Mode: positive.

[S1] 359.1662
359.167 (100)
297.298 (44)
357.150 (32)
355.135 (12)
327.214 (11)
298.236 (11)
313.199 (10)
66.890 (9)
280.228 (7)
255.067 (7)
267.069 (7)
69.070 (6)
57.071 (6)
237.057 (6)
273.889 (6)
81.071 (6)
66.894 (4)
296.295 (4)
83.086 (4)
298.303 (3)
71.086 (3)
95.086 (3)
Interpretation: Low-mass fragments fit 95.086 C7H11+, 83.086 C6H11+, 81.071 C6H9+, 69.070 C5H9+. No formula scored well. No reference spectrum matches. Elutes at 29.2 min.

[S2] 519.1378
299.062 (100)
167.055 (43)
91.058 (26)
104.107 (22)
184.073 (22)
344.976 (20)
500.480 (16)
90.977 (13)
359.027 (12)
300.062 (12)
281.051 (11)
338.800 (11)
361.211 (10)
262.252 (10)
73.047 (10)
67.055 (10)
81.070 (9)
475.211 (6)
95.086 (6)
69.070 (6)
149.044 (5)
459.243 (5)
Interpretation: Low-mass fragments fit 104.107 C5H14NO+, 95.086 C7H11+, 81.070 C6H9+, 69.070 C5H9+, 67.055 C5H7+. No formula scored well. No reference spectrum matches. Elutes at 29.2 min.

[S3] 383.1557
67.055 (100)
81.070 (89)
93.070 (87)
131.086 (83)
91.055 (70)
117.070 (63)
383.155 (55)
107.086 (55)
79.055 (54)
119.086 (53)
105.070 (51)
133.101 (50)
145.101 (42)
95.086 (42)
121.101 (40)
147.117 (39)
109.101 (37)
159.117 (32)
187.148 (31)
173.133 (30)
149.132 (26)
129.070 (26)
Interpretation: Low-mass fragments fit 173.133 C13H17+, 159.117 C12H15+, 149.132 C11H17+, 147.117 C11H15+, 133.101 C10H13+, 131.086 C10H11+, 129.070 C10H9+, 121.101 C9H13+, 119.086 C9H11+, 117.070 C9H9+, 109.101 C8H13+, 107.086 C8H11+, 105.070 C8H9+, 95.086 C7H11+, 93.070 C7H9+, 91.055 C7H7+, 81.070 C6H9+, 79.055 C6H7+, 67.055 C5H7+. Candidate ion formulas, none certain: C15H27O11+, score 0.45; C27H24Cl+, score 0.20; C16H23N4O7+, score 0.18. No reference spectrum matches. Elutes at 29.2 min.

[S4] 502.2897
459.248 (100) C21H41NaO7P+ (loss of C2H5N)
339.289 (27) C19H40NaO3+ (loss of C4H6NO4P)
441.237 (18)
59.050 (14) C3H7O+
340.798 (10)
120.966 (10)
460.252 (9)
195.003 (8) C3H9NaO6P+
355.194 (8)
338.801 (7)
403.230 (6)
89.060 (5) C4H9O2+
356.199 (4)
361.271 (4) C21H38NaO3+ (loss of C2H8NO4P)
164.008 (4)
278.950 (4)
336.803 (4)
104.107 (4)
362.784 (4)
57.071 (3)
379.281 (3)
145.998 (3)
Interpretation: Ion C23H46NNaO7P+, likely [M+Na]+ of C23H46NO7P; structure open. Likely class: Glycerophospholipids. Elutes at 29.3 min.

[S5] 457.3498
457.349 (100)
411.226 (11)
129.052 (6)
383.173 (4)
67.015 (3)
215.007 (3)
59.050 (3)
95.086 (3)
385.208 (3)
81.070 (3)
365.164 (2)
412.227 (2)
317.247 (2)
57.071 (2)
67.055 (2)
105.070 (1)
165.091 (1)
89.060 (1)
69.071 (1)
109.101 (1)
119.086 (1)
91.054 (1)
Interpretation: Low-mass fragments fit 119.086 C9H11+, 109.101 C8H13+, 105.070 C8H9+, 95.086 C7H11+, 91.054 C7H7+, 89.060 C4H9O2+, 81.070 C6H9+, 69.071 C5H9+, 59.050 C3H7O+, 57.071 C4H9+. No formula scored well. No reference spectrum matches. Elutes at 29.3 min.

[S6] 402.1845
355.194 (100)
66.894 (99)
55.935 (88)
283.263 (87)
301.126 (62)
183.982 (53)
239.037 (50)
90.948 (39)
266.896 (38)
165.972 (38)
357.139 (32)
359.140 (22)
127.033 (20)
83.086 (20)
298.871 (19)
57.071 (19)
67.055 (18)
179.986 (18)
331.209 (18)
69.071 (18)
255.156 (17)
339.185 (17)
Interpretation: Low-mass fragments fit 83.086 C6H11+, 69.071 C5H9+. No formula scored well. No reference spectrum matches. Elutes at 29.3 min.

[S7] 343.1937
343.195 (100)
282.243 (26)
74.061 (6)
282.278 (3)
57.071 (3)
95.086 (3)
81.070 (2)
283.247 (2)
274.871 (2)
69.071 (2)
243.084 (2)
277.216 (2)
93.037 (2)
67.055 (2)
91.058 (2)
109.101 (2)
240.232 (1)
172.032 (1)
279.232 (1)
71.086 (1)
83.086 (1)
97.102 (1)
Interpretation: Low-mass fragments fit 109.101 C8H13+, 95.086 C7H11+, 81.070 C6H9+, 74.061 C3H8NO+, 71.086 C5H11+, 69.071 C5H9+, 67.055 C5H7+. No formula scored well. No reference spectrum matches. Elutes at 29.3 min.

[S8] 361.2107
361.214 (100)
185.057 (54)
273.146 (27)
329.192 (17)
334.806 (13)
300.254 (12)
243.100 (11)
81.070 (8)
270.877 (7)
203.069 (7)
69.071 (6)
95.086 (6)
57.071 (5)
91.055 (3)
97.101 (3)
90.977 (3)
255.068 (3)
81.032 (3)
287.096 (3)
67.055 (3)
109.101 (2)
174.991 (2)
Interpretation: Low-mass fragments fit 97.101 C7H13+, 95.086 C7H11+, 91.055 C7H7+, 81.070 C6H9+, 69.071 C5H9+. No formula scored well. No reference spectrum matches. Elutes at 29.5 min.

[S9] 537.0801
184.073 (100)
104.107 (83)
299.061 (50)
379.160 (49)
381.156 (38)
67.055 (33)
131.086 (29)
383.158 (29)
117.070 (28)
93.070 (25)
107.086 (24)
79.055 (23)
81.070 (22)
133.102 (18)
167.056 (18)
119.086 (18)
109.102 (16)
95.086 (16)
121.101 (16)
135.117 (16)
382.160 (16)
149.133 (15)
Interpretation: Low-mass fragments fit 149.133 C11H17+, 135.117 C10H15+, 133.102 C10H13+, 131.086 C10H11+, 121.101 C9H13+, 119.086 C9H11+, 117.070 C9H9+, 109.102 C8H13+, 107.086 C8H11+, 104.107 C5H14NO+, 95.086 C7H11+, 93.070 C7H9+, 81.070 C6H9+, 79.055 C6H7+, 67.055 C5H7+. No formula scored well. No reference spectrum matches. Elutes at 29.5 min.

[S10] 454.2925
313.273 (100)
59.050 (70) C3H7O+
409.230 (65)
85.029 (60) C4H5O2+
129.052 (46)
101.060 (41) C5H9O2+
89.060 (34) C4H9O2+
87.045 (26) C4H7O2+
57.071 (21) C4H9+
411.224 (19)
133.086 (18) C6H13O3+
62.061 (18) C2H8NO+
85.102 (17) C6H13+
71.086 (16) C5H11+
83.086 (15) C6H11+
117.091 (13) C6H13O2+
69.071 (8) C5H9+
104.107 (8) C5H14NO+
314.276 (8)
81.070 (7) C6H9+
365.203 (7)
155.010 (7) C3H8O5P+
Interpretation: Ion formula C21H45NO7P+; adduct and structure open. Elutes at 29.5 min.

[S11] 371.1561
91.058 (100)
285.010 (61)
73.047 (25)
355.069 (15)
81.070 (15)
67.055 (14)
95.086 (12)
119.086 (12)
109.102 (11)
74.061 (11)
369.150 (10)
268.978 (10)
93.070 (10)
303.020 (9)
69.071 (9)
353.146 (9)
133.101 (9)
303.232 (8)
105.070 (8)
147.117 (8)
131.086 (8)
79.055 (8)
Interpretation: Low-mass fragments fit 147.117 C11H15+, 133.101 C10H13+, 131.086 C10H11+, 119.086 C9H11+, 109.102 C8H13+, 105.070 C8H9+, 95.086 C7H11+, 93.070 C7H9+, 81.070 C6H9+, 79.055 C6H7+, 74.061 C3H8NO+, 69.071 C5H9+, 67.055 C5H7+. No formula scored well. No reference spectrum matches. Elutes at 29.6 min.

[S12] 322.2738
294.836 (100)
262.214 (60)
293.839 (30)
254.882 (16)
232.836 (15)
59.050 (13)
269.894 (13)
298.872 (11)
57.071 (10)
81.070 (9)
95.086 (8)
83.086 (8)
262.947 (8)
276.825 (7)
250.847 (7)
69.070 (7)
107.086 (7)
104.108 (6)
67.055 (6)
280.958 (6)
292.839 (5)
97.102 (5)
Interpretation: Ion C20H36NO2+, likely [M+NH4]+ of C20H32O2; structure open. Much of the strong signal is not assigned to this ion. Elutes at 29.6 min.

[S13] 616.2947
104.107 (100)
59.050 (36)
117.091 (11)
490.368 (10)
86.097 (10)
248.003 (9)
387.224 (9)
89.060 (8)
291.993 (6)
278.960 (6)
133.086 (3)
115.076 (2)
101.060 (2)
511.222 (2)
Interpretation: Low-mass fragments fit 117.091 C6H13O2+, 104.107 C5H14NO+, 89.060 C4H9O2+, 86.097 C5H12N+. No formula scored well. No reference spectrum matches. Elutes at 29.6 min.

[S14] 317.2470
317.247 (100) precursor
258.877 (52)
302.867 (42)
81.070 (22) C6H9+
121.101 (19) C9H13+ (loss of C12H20O2)
95.086 (19) C7H11+
256.227 (19)
135.117 (18) C10H15+ (loss of C11H18O2)
189.164 (17) C14H21+ (loss of C7H12O2)
147.117 (17) C11H15+ (loss of C10H18O2)
133.101 (16) C10H13+ (loss of C11H20O2)
288.843 (16)
175.148 (15) C13H19+ (loss of C8H14O2)
67.055 (15) C5H7+
161.133 (13) C12H17+ (loss of C9H16O2)
149.132 (12) C11H17+ (loss of C10H16O2)
109.101 (12) C8H13+
119.086 (12) C9H11+ (loss of C12H22O2)
93.070 (12) C7H9+
299.237 (11) C21H31O+ (loss of H2O)
123.117 (11) C9H15+ (loss of C12H18O2)
235.170 (11) C15H23O2+ (loss of C6H10)
Interpretation: Ion formula C21H33O2+; adduct and structure open. Elutes at 29.7 min.

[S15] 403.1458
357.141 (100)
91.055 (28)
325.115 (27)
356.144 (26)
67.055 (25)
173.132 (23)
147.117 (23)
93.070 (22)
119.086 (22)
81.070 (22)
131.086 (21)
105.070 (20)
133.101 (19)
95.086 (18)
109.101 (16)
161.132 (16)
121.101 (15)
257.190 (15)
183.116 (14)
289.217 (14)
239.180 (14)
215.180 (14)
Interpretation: Neutral losses: CH2O2 to 357.141. Low-mass fragments fit 161.132 C12H17+, 147.117 C11H15+, 133.101 C10H13+, 131.086 C10H11+, 121.101 C9H13+, 119.086 C9H11+, 109.101 C8H13+, 105.070 C8H9+, 95.086 C7H11+, 93.070 C7H9+, 91.055 C7H7+, 81.070 C6H9+, 67.055 C5H7+. No formula scored well. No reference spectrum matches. Elutes at 29.7 min.

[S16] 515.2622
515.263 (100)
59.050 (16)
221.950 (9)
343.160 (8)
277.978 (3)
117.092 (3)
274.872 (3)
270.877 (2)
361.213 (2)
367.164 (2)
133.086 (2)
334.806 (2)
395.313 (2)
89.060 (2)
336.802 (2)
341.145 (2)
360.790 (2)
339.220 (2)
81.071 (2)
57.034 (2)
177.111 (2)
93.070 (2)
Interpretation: Low-mass fragments fit 133.086 C6H13O3+, 117.092 C6H13O2+, 93.070 C7H9+, 89.060 C4H9O2+. No formula scored well. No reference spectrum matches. Elutes at 29.9 min.

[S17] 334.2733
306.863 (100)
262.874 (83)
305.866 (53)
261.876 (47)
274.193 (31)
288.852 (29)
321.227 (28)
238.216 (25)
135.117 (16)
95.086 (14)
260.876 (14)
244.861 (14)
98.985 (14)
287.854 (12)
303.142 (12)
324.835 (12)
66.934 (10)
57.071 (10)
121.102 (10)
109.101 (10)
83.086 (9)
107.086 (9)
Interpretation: Low-mass fragments fit 135.117 C10H15+, 121.102 C9H13+, 109.101 C8H13+, 107.086 C8H11+, 95.086 C7H11+, 83.086 C6H11+. No formula scored well. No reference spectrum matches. Elutes at 29.9 min.

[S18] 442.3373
59.050 (100) C3H7O+
117.091 (39) C6H13O2+
411.308 (17)
369.177 (14)
57.034 (8) C3H5O+
90.977 (8)
81.070 (8) C6H9+
175.133 (7) C9H19O3+
351.166 (7)
305.248 (6)
139.016 (6)
57.071 (5) C4H9+
71.086 (5) C5H11+
89.060 (5) C4H9O2+
115.076 (4) C6H11O2+
69.071 (4)
260.910 (3)
98.984 (3)
207.138 (2)
101.060 (2)
135.117 (2)
287.237 (2)
Interpretation: [M+NH4]+ of C21H44O8; probably PPG (7), CC(O)COC(C)COC(C)COC(C)COC(C)COC(C)COC(C)CO or a near isomer. Likely class: Organooxygen compounds. Elutes at 29.9 min.
Structure candidates for C21H44O8 [M+NH4]+, most likely first: PPG (7), CC(O)COC(C)COC(C)COC(C)COC(C)COC(C)COC(C)CO (0.33) | CC(O)COCC(C)OCC(C)OCC(C)OCC(C)OCC(C)OCC(C)O (0.06) | something else (0.61)

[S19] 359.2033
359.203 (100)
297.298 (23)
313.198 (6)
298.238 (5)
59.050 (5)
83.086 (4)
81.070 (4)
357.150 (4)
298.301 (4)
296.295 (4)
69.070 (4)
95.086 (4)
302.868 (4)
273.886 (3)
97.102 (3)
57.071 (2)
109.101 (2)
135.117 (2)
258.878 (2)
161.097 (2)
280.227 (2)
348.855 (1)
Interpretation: Neutral losses: CH2O2 to 313.198. Low-mass fragments fit 135.117 C10H15+, 109.101 C8H13+, 97.102 C7H13+, 95.086 C7H11+, 83.086 C6H11+, 81.070 C6H9+, 69.070 C5H9+, 59.050 C3H7O+, 57.071 C4H9+. No formula scored well. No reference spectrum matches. Elutes at 30.0 min.

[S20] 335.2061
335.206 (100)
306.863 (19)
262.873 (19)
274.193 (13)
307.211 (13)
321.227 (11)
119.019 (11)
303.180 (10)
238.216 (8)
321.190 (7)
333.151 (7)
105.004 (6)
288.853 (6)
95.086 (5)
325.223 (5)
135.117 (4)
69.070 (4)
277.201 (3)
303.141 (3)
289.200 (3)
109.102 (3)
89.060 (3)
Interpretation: Neutral losses: CO to 307.211. Low-mass fragments fit 109.102 C8H13+, 95.086 C7H11+, 89.060 C4H9O2+, 69.070 C5H9+. No formula scored well. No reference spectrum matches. Elutes at 30.0 min.

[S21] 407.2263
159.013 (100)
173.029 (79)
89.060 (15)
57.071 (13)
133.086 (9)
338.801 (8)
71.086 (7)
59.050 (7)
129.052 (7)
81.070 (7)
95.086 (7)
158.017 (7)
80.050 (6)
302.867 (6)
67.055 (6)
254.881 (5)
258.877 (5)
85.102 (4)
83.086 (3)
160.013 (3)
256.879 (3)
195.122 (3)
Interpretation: Low-mass fragments fit 133.086 C6H13O3+, 95.086 C7H11+, 89.060 C4H9O2+, 81.070 C6H9+, 80.050 C5H6N+, 71.086 C5H11+, 67.055 C5H7+, 59.050 C3H7O+. No formula scored well. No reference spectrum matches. Elutes at 30.0 min.

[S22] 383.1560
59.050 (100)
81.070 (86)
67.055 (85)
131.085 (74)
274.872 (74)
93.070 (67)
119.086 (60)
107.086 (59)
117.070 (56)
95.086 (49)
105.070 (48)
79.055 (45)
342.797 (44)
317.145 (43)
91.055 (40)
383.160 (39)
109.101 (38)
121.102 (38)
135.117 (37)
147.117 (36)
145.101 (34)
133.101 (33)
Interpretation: Neutral losses: C12H20O10 to 59.050. Low-mass fragments fit 147.117 C11H15+, 133.101 C10H13+, 131.085 C10H11+, 121.102 C9H13+, 119.086 C9H11+, 117.070 C9H9+, 109.101 C8H13+, 107.086 C8H11+, 105.070 C8H9+, 95.086 C7H11+, 93.070 C7H9+, 91.055 C7H7+, 81.070 C6H9+, 79.055 C6H7+, 67.055 C5H7+. No formula scored well. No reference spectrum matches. Elutes at 30.1 min.

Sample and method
Source: Bathymodiolus childressi
MS platform: Q Exactive
Preparation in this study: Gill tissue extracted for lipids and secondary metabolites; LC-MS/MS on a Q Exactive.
Run details: material: gill tissue
Data set: Bathymodiolus comp
Keywords: metabolomics
MassIVE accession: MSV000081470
